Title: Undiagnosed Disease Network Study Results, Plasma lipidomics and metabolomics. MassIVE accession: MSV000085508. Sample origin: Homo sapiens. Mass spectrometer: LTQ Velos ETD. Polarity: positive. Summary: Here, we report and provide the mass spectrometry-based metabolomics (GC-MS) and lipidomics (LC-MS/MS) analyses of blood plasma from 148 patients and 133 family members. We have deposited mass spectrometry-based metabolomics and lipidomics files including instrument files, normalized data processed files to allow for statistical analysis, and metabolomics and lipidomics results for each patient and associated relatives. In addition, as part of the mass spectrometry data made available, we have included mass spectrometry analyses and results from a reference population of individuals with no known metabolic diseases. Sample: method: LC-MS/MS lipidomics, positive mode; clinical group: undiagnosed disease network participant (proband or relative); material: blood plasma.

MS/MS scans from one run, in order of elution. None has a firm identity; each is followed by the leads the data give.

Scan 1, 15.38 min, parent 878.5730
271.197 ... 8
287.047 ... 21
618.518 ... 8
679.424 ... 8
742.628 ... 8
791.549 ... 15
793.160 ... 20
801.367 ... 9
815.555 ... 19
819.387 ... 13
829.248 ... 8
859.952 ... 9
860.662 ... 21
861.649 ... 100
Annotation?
Ion formula probably C45H85NO13P+.

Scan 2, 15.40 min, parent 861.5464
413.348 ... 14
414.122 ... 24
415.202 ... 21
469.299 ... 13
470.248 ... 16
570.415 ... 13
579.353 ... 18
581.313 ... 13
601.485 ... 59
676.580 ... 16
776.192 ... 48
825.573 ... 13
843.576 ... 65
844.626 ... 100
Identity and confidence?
Ion formula probably C45H82O13P+. This ion alone may not settle the call.

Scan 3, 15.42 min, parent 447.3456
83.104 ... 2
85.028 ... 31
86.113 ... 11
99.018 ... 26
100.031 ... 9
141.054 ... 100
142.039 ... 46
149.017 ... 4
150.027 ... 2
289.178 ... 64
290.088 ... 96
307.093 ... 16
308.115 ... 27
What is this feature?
Likely formula C28H46O4 ([M+H]+, ion C28H47O4+). Much of the strong signal is not assigned to this ion.

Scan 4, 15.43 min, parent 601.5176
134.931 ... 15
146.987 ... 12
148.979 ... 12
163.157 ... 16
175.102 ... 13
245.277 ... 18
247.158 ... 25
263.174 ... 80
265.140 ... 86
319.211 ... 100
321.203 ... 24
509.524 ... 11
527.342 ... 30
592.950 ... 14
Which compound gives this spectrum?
Ion formula C39H69O4+; adduct and structure open. A better scan would help confirm this. Much of the strong signal is not assigned to this ion.

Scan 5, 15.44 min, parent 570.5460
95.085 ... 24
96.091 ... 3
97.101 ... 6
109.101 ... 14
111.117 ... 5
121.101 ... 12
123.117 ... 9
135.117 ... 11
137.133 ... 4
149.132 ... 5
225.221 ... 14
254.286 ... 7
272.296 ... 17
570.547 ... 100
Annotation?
By mass alone: 149.132 C11H17+, 137.133 C10H17+, 135.117 C10H15+, 123.117 C9H15+, 121.101 C9H13+, 111.117 C8H15+, 109.101 C8H13+, 97.101 C7H13+, 95.085 C7H11+.

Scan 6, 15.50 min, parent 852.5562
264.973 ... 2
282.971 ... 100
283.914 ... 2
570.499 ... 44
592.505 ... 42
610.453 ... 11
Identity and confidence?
Ion formula probably C43H83NO13P+. This ion alone may not settle the call. (p = 0.86).
Assigned peaks: 610.453 C31H64NO10+; 592.505 C33H71NO5P+; 570.499 C34H69NO3P+

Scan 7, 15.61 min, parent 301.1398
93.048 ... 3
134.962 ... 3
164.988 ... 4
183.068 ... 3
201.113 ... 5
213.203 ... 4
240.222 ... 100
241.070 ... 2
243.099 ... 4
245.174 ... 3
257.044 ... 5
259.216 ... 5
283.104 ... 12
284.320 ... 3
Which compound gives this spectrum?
Ion formula probably C16H22NaO4+. A better scan would help confirm this.

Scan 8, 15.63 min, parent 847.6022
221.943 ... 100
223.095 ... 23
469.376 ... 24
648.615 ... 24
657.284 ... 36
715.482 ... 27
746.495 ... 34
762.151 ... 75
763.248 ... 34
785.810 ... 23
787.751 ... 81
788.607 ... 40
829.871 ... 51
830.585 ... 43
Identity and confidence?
Ion formula probably C48H83N2O10+. A better scan would help confirm this.

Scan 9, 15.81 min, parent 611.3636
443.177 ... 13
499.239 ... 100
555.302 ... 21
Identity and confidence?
Ion formula probably C40H52O3P+. Likely class: Benzene and substituted derivatives. (p = 0.66).
Structure candidates for C40H51O3P [M+H]+, most likely first: CC(C)(C)c1ccc(OP(Oc2ccc(-c3ccccc3)cc2)Oc2ccc(C(C)(C)C)cc2C(C)(C)C)c(C(C)(C)C)c1 (in silico), p=0.10; none of these, p=0.90
Assigned peaks: 555.302 C36H44O3P+ (C4H8 lost); 499.239 C32H36O3P+; 443.177 C28H28O3P+

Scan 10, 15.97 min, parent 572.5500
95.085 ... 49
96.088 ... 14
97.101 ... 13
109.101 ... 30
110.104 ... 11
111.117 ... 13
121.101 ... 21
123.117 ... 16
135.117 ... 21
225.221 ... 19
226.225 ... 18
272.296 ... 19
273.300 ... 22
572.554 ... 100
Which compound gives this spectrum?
By mass alone: 135.117 C10H15+, 123.117 C9H15+, 121.101 C9H13+, 111.117 C8H15+, 109.101 C8H13+, 97.101 C7H13+, 95.085 C7H11+.

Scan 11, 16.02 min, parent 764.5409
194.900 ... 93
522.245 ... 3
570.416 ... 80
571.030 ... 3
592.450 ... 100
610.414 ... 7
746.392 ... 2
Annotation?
Ion formula probably C40H79NO10P+. A better scan would help confirm this.

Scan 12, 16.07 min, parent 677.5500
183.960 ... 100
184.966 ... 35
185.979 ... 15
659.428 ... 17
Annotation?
Likely inorganic or metal-containing ion. (p = 0.80)

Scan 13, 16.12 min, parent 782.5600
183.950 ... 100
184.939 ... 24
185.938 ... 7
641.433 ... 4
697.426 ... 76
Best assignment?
Ion formula probably C44H79NO8P+. The selected precursor is its M+2 isotope peak.

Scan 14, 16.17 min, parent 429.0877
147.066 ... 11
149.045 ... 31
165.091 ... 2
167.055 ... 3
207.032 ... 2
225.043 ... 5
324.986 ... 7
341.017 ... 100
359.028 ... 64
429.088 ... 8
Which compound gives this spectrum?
Likely siloxane background ion. (p = 0.95)

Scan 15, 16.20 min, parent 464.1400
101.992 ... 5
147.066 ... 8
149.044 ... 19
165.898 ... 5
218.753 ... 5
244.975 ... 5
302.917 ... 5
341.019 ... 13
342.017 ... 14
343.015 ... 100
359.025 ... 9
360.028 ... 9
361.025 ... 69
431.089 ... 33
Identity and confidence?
By mass alone: 149.044 C5H9O5+, 147.066 C7H7N4+.

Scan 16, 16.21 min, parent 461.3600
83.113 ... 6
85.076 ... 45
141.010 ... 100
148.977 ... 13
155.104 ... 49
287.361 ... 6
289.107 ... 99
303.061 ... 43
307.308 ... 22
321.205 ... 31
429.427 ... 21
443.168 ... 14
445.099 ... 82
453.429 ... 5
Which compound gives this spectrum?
Ion formula probably C29H49O4+. A better scan would help confirm this. Much of the strong signal is not assigned to this ion.

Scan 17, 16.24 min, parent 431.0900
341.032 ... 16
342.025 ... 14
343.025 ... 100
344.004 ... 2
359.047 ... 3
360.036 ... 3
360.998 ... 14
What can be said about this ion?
Likely inorganic or metal-containing ion. A better scan would help confirm this. (p = 0.78)

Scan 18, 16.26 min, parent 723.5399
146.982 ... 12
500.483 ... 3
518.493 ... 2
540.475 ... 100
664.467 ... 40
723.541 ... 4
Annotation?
A weak lead: SM 34:2;O2, C39H77N2O6P, [M+Na]+. (p = 0.55).
Assigned peaks: 723.541 C39H77N2NaO6P+ precursor; 664.467 C36H68NNaO6P+ (C3H9N lost); 146.982 C2H5NaO4P+

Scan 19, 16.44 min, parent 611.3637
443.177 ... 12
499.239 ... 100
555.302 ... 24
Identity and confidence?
Ion formula probably C40H52O3P+. (p = 0.66).
Structure candidates for C40H51O3P [M+H]+, most likely first: CC(C)(C)c1ccc(OP(Oc2ccc(-c3ccccc3)cc2)Oc2ccc(C(C)(C)C)cc2C(C)(C)C)c(C(C)(C)C)c1 (in silico), p=0.10; none of these, p=0.90
Assigned peaks: 555.302 C36H44O3P+ (C4H8 lost); 499.239 C32H36O3P+; 443.177 C28H28O3P+

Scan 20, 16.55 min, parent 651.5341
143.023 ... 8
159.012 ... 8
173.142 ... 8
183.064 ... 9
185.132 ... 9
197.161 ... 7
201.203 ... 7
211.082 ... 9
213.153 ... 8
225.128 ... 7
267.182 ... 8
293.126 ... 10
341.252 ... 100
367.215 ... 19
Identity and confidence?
Ion formula C43H71O4+; adduct and structure open. A better scan would help confirm this. Much of the strong signal is not assigned to this ion.

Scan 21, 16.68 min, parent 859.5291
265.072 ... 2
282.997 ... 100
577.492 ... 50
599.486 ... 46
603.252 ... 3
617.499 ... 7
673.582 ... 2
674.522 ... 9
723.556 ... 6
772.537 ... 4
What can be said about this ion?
Ion formula probably C45H80O13P+. A better scan would help confirm this.

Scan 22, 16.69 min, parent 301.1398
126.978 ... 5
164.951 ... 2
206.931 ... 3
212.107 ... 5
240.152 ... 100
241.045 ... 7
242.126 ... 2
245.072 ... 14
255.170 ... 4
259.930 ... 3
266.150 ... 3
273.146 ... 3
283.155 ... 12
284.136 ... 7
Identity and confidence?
Ion formula C16H22NaO4+; adduct and structure open. This ion alone may not settle the call.

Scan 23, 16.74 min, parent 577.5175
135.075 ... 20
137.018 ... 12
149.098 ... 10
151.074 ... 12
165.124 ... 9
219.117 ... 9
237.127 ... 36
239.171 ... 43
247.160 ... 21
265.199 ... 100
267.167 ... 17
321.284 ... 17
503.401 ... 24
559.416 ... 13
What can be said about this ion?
Ion formula C37H69O4+; adduct and structure open. A better scan would help confirm this.

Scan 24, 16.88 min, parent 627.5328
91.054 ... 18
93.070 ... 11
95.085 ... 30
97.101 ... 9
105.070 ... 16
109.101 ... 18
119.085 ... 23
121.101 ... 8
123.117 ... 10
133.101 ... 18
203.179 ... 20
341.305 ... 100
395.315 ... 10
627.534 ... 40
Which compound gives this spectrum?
Ion formula probably C41H71O4+.
Assigned peaks: 627.534 C41H71O4+ precursor; 395.315 C24H43O4+; 341.305 C21H41O3+; 203.179 C15H23+; 133.101 C10H13+; 123.117 C9H15+; 121.101 C9H13+; 119.085 C9H11+; 109.101 C8H13+; 105.070 C8H9+; 97.101 C7H13+; 95.085 C7H11+; 93.070 C7H9+; 91.054 C7H7+

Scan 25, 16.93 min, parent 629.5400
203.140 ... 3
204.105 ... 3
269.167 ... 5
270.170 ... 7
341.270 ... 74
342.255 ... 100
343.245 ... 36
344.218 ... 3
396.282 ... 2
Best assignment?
Ion formula probably C41H71O4+. The selected precursor is its M+2 isotope peak.

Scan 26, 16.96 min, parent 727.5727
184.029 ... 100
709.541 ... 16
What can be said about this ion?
Ion formula probably C41H80N2O6P+. A better scan would help confirm this.

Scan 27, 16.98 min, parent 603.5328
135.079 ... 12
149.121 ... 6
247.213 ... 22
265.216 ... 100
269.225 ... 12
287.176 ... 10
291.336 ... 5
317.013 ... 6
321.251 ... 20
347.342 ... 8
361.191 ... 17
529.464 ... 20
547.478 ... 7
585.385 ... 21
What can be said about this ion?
Ion formula probably C39H71O4+. (p = 0.56).
Assigned peaks: 269.225 C20H29+; 265.216 C17H29O2+

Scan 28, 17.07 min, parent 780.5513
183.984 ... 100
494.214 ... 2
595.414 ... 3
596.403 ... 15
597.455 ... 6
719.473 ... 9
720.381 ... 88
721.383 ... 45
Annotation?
Ion formula probably C44H79NO8P+. Much of the strong signal is not assigned to this ion.

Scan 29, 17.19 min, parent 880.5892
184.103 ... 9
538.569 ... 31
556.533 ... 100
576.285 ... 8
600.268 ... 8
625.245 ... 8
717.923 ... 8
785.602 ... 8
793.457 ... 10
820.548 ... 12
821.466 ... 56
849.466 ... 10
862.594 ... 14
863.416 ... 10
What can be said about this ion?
Probably PI 36:2, C45H83O13P, as [M+NH4]+. A better scan would help confirm this. (p = 0.71).
Assigned peaks: 820.548 C43H81O12P+•
